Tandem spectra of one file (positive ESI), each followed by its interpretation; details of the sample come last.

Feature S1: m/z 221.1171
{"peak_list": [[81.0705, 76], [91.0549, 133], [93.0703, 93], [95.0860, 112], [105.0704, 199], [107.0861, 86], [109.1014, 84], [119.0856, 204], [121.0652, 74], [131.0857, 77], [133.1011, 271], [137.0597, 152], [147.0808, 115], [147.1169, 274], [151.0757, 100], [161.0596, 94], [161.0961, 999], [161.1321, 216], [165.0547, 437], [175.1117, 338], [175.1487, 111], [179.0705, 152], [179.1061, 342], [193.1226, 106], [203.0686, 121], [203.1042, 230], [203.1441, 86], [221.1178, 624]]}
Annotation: C13H17O3+; most likely C13H16O3 as [M+H]+. No structure assigned. Estimated probability 0.76. It comes off at 10.3 min.
Ranked candidates for C13H16O3 [M+H]+: CC(=O)C=CC12OC1(C)C=CC(=O)C2(C)C, p=0.25; 7-tert-butyl-1-oxaspiro[4.5]deca-6,9-diene-2,8-dione, CC(C)(C)C1=CC2(C=CC1=O)CCC(=O)O2, p=0.05; something else, p=0.70
Fragment ions: 81.0705: C6H9+ loss of C7H8O3; 91.0549: C7H7+ loss of C6H10O3; 93.0703: C7H9+ loss of C6H8O3; 95.0860: C7H11+ loss of C6H6O3; 105.0704: C8H9+ loss of C5H8O3; 107.0861: C8H11+ loss of C5H6O3; 109.1014: C8H13+ loss of C5H4O3; 119.0856: C9H11+ loss of C4H6O3; 121.0652: C8H9O+ loss of C5H8O2; 131.0857: C10H11+ loss of C3H6O3; 133.1011: C10H13+ loss of C3H4O3; 137.0597: C8H9O2+ loss of C5H8O; 147.0808: C10H11O+ loss of C3H6O2; 147.1169: C11H15+ loss of C2H2O3; 151.0757: C9H11O2+ loss of C4H6O; 161.0596: C10H9O2+ loss of C3H8O; 161.0961: C11H13O+ loss of C2H4O2; 165.0547: C9H9O3+ loss of C4H8; 175.1117: C12H15O+ loss of CH2O2; 179.0705: C10H11O3+ loss of C3H6; 193.1226: C12H17O2+ loss of CO; 221.1178: C13H17O3+ (precursor)

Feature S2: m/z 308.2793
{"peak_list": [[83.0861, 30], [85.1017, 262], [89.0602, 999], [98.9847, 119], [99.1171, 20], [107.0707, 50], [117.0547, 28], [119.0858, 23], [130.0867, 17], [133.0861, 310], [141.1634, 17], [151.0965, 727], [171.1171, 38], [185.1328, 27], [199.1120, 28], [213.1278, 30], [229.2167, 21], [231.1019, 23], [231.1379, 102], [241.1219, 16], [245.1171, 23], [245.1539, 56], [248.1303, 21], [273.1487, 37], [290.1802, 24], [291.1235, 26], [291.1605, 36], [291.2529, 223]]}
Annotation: Tentatively 2-[2-(2-decoxyethoxy)ethoxy]ethanol, CCCCCCCCCCOCCOCCOCCO or a related isomer (C16H34O4, [M+NH4]+). Likely class: Organooxygen compounds. Estimated probability 0.54. It comes off at 10.3 min.
Ranked candidates for C16H34O4 [M+NH4]+: 2-[2-(2-decoxyethoxy)ethoxy]ethanol, CCCCCCCCCCOCCOCCOCCO, p=0.54; 2-[2-[2-(8-methylnonoxy)ethoxy]ethoxy]ethanol, CC(C)CCCCCCCOCCOCCOCCO, p=0.11; something else, p=0.35
Fragment ions: 85.1017: C6H13+; 107.0707: C4H11O3+; 151.0965: C6H15O4+ loss of C10H23N; 291.2529: C16H35O4+ loss of NH3

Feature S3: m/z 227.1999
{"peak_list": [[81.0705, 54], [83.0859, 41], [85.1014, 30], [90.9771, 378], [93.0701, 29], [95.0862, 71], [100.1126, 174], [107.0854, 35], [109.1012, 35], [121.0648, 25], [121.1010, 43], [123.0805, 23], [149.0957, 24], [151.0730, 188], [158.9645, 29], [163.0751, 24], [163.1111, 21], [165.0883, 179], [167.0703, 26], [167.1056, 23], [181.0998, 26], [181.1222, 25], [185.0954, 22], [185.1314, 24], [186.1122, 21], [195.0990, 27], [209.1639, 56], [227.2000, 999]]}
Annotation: Best ion formula, uncertain: C14H27O2+. The call may need more than this one scan. It comes off at 10.5 min.

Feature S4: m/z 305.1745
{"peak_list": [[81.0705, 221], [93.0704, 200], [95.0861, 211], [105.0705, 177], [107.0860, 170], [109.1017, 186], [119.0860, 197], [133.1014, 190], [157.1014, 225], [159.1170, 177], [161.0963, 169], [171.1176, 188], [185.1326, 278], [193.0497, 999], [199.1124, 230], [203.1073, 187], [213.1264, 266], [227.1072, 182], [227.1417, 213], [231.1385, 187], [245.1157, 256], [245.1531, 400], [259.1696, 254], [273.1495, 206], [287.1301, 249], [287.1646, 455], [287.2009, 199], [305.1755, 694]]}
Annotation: Tentatively C=C1CCC(C2CC(=O)OC2=O)C(=O)CCC2C1CC2(C)C or a related isomer (C18H24O4, [M+H]+). Estimated probability 0.53. It comes off at 10.3 min.
Fragment ions: 81.0705: C6H9+; 93.0704: C7H9+; 95.0861: C7H11+; 105.0705: C8H9+; 107.0860: C8H11+ loss of C10H14O4; 109.1017: C8H13+ loss of C10H12O4; 119.0860: C9H11+ loss of C9H14O4; 133.1014: C10H13+ loss of C8H12O4; 157.1014: C12H13+ loss of C6H12O4; 159.1170: C12H15+ loss of C6H10O4; 161.0963: C11H13O+ loss of C7H12O3; 171.1176: C13H15+ loss of C5H10O4; 185.1326: C14H17+ loss of C4H8O4; 193.0497: C10H9O4+ loss of C8H16; 199.1124: C14H15O+ loss of C4H10O3; 203.1073: C13H15O2+ loss of C5H10O2; 227.1072: C15H15O2+ loss of C3H10O2; 231.1385: C15H19O2+ loss of C3H6O2; 259.1696: C17H23O2+ loss of CH2O2; 273.1495: C17H21O3+ loss of CH4O; 287.1646: C18H23O3+ loss of H2O; 305.1755: C18H25O4+ (precursor)

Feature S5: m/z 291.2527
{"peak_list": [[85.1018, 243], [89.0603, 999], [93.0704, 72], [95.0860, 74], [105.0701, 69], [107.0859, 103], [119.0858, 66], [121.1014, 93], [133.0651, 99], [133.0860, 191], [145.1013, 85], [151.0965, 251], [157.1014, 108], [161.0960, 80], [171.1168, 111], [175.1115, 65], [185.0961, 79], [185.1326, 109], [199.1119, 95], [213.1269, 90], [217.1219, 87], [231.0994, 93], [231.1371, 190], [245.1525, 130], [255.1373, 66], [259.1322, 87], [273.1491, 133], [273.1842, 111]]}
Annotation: Best ion formula, uncertain: C16H35O4+. Estimated probability 0.83. It comes off at 10.3 min.
Ranked candidates for C16H34O4 [M+H]+: 2-[2-(2-decoxyethoxy)ethoxy]ethanol, CCCCCCCCCCOCCOCCOCCO, p=0.19; 2-[2-[2-(3-methylnonoxy)ethoxy]ethoxy]ethanol, CCCCCCC(C)CCOCCOCCOCCO, p=0.06; 2-[2-[2-(7-methylnonoxy)ethoxy]ethoxy]ethanol, CCC(C)CCCCCCOCCOCCOCCO, p=0.04; something else, p=0.71
Fragment ions: 85.1018: C6H13+; 93.0704: C7H9+ loss of C9H26O4; 95.0860: C7H11+ loss of C9H24O4; 105.0701: C8H9+ loss of C8H26O4; 107.0859: C8H11+ loss of C8H24O4; 119.0858: C9H11+ loss of C7H24O4; 121.1014: C9H13+ loss of C7H22O4; 151.0965: C6H15O4+ loss of C10H20

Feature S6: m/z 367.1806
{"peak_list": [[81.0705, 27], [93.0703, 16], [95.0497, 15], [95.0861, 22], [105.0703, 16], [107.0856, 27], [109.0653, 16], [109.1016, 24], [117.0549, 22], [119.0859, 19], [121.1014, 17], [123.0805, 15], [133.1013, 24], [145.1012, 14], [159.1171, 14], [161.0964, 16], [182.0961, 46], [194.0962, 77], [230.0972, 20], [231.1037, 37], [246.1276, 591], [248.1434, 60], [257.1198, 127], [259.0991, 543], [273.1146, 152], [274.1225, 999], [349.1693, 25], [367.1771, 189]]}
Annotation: C25H23N2O+; most likely C25H22N2O as [M+H]+. No structure assigned. Estimated probability 0.74. It comes off at 10.4 min.
Fragment ions: 182.0961: C13H12N+ loss of C12H11NO; 194.0962: C14H12N+ loss of C11H11NO; 246.1276: C18H16N+ loss of C7H7NO; 248.1434: C18H18N+ loss of C7H5NO; 257.1198: C19H15N+•; 259.0991: C18H13NO+•; 273.1146: C19H15NO+•; 274.1225: C19H16NO+ loss of C6H7N; 367.1771: C25H23N2O+ (precursor)

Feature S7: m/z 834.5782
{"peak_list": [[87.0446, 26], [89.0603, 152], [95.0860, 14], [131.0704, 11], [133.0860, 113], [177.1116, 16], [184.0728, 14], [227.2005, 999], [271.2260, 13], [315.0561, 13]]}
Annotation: [M+NH4]+ of C40H80O16; probably CCCCCCCCCCCC(=O)OCCOCCOCCOCCOCCOCCOCCOCCOCCOCCOCCOCCOCCOCCO or a near isomer. Likely class: Fatty Acyls. Estimated probability 0.74. It comes off at 10.4 min.
Ranked candidates for C40H80O16 [M+NH4]+: CCCCCCCCCCCC(=O)OCCOCCOCCOCCOCCOCCOCCOCCOCCOCCOCCOCCOCCOCCO, p=0.74; something else, p=0.26
Fragment ions: 89.0603: C4H9O2+; 133.0860: C6H13O3+; 227.2005: C14H27O2+

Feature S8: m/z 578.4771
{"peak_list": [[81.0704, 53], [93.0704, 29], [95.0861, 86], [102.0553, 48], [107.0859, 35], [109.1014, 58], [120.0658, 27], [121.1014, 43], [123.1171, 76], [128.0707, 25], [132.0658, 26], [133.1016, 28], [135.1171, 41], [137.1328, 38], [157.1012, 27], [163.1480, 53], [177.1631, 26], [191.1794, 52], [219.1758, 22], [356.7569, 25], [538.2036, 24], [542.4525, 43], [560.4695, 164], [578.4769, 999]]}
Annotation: C35H64NO5+; most likely C35H63NO5 as [M+H]+. No structure assigned. A better scan would help confirm this. Estimated probability 0.85. It comes off at 10.5 min.
Ranked candidates for C35H63NO5 [M+H]+: CC1(C)CCCC2(C)C1CCC1(C)C2CCC2C3(C)CCC(C(CO)CC(O)C(O)C(O)C(O)CN)C3CCC21C, p=0.28; 35-Amino-30,31,32,33,34-bacteriohopanepentol, CC(C(O)C(O)C(O)C(O)C(O)CN)C1CCC2(C)C1CCC1(C)C2CCC2C3(C)CCCC(C)(C)C3CCC21C, p=0.07; something else, p=0.65
Fragment ions: 81.0704: C6H9+; 93.0704: C7H9+; 95.0861: C7H11+; 102.0553: C4H8NO2+; 107.0859: C8H11+; 109.1014: C8H13+; 120.0658: C4H10NO3+; 121.1014: C9H13+; 123.1171: C9H15+; 128.0707: C6H10NO2+; 132.0658: C5H10NO3+; 133.1016: C10H13+; 135.1171: C10H15+; 137.1328: C10H17+; 157.1012: C12H13+; 163.1480: C12H19+; 191.1794: C14H23+; 219.1758: C15H23O+; 560.4695: C35H62NO4+ loss of H2O; 578.4769: C35H64NO5+ (precursor)

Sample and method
Source given for the study: environmental samples
Instrument: Q Exactive
Preparation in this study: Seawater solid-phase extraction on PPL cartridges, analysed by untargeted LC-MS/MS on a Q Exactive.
Material: coastal sea water DOM
Extract: PPL solid-phase extraction
Study: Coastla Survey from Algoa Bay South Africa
